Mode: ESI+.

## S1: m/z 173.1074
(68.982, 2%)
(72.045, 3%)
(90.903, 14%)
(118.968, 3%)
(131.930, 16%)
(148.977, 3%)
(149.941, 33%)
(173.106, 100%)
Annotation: Reads as inorganic or metal-containing ion. Eluted at 8.5 min.

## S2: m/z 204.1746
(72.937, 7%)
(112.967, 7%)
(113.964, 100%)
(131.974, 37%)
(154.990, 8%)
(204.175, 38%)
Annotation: Ion formula probably C14H22N+. This ion alone may not settle the call. Some main peaks are unassigned, so the spectrum may be mixed. Eluted at 8.5 min.

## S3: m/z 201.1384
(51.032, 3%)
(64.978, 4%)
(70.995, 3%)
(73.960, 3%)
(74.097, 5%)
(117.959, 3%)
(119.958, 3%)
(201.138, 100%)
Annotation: Ion formula probably C13H17N2+. This scan alone may not settle the call. Eluted at 8.5 min.

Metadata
Source: Rattus
Mass spectrometer: Q Exactive
Preparation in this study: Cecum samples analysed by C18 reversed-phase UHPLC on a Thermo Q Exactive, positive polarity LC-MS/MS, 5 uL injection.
Material: cecum
Method: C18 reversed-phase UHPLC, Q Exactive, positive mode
Study: SEED - Rat Cecum
